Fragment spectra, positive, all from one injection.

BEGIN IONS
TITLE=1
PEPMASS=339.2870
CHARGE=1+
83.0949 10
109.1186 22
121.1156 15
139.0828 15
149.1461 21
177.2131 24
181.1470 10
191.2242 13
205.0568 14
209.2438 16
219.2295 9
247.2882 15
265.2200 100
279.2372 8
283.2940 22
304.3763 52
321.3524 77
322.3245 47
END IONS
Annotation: Best ion formula, uncertain: C21H39O3+. A better scan would help confirm this. Some main peaks are unassigned, so the spectrum may be mixed. RT = 81.3 min

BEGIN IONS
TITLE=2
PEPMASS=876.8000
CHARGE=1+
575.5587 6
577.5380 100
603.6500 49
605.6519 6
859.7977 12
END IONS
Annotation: Best ion formula, uncertain: C55H106NO6+. A better scan would help confirm this. Confidence 0.78. RT = 81.4 min

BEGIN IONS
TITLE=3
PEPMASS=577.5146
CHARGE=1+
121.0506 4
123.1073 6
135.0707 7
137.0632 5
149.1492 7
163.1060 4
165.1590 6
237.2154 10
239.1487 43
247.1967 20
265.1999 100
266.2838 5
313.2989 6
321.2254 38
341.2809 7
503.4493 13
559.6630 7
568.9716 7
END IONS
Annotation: Best ion formula, uncertain: C37H69O4+. A better scan would help confirm this. RT = 81.5 min

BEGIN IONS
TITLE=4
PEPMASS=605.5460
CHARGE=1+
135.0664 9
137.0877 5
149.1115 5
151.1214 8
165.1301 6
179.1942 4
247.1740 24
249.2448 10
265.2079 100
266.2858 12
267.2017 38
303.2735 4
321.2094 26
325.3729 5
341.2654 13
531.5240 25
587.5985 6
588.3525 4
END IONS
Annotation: Best ion formula, uncertain: C39H73O4+. A better scan would help confirm this. RT = 81.8 min

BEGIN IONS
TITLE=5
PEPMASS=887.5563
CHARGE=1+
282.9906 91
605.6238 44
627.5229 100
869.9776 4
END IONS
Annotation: A weak lead: PI 38:4, C47H83O13P, [M+H]+. Confidence 0.58. RT = 81.8 min.
Peaks:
605.6238 C41H81O2+

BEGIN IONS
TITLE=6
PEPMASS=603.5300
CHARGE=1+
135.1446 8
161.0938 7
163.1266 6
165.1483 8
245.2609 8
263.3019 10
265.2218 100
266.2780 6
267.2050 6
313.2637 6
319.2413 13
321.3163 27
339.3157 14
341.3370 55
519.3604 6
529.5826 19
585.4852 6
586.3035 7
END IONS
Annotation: Composition C39H71O4+; not identified further. A better scan would help confirm this. RT = 81.9 min

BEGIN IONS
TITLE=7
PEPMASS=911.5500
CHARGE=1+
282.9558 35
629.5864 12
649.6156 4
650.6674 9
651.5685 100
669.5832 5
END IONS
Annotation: Likely the lipid PI 38:3 (C47H85O13P, [M+Na]+). A better scan would help confirm this. Confidence 0.84. RT = 81.9 min

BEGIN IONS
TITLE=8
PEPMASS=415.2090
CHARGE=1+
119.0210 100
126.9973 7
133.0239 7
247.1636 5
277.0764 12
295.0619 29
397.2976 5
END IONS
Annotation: Best ion formula, uncertain: C24H31O6+. A better scan would help confirm this. Some main peaks are unassigned, so the spectrum may be mixed. RT = 82.0 min

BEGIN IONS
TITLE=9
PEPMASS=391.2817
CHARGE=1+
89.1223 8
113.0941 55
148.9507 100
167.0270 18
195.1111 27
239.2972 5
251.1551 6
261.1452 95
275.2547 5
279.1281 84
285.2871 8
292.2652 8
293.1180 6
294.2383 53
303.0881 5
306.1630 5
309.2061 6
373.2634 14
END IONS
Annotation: Best ion formula, uncertain: C24H39O4+. A better scan would help confirm this. Some main peaks are unassigned, so the spectrum may be mixed. RT = 82.1 min

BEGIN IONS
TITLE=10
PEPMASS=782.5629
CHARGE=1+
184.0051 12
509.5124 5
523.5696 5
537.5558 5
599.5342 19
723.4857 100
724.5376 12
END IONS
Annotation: A weak lead: PC O-34:2;O, C42H82NO8P, [M+Na]+. Confidence 0.58. RT = 82.2 min.
Peaks:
537.5558 C36H73O2+
723.4857 C39H73NaO8P+

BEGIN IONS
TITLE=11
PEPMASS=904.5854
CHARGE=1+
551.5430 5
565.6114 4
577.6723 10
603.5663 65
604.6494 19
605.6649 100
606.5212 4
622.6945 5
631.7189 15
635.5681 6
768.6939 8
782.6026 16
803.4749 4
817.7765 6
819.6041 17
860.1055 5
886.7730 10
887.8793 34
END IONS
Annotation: Best ion formula, uncertain: C47H87NO13P+. RT = 82.3 min

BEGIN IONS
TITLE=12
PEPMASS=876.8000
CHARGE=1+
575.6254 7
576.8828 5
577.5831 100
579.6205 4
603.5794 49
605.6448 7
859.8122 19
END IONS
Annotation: Best ion formula, uncertain: C55H106NO6+. RT = 82.4 min.
Peaks:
577.5831 C39H77O2+

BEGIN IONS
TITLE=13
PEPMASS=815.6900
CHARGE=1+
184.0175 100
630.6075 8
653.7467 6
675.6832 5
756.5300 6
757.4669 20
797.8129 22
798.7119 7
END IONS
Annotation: Best ion formula, uncertain: C47H96N2O6P+. A better scan would help confirm this. RT = 82.4 min

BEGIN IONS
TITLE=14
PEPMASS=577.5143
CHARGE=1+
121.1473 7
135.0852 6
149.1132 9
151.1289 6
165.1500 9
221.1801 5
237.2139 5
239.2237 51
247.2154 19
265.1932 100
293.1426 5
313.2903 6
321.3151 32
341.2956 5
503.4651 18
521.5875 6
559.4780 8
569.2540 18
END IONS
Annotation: Likely formula C37H70O5 ([M+H-H2O]+, ion C37H69O4+). A better scan would help confirm this. Confidence 0.85. RT = 82.6 min.
Peaks:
265.1932 C20H25+
313.2903 C23H37+
321.3151 C22H41O+

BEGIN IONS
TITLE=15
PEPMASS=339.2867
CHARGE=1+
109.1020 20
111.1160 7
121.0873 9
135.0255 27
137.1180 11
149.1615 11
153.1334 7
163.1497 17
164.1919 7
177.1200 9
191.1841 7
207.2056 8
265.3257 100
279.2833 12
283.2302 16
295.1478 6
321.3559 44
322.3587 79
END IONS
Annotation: Composition C21H39O3+; not identified further. A better scan would help confirm this. Some main peaks are unassigned, so the spectrum may be mixed. RT = 82.8 min

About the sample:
Organism: Homo sapiens
Mass spectrometer: LTQ Orbitrap Velos
Preparation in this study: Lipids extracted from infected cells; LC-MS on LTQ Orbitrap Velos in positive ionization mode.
Dose: MOI 5
Time: 36 h post-infection
Treatment: icSARS-CoV delta ORF6 mutant infection
Strain: 2B4
Method: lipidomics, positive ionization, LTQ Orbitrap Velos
Material: cells
Data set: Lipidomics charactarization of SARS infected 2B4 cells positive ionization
Keywords: proteomics
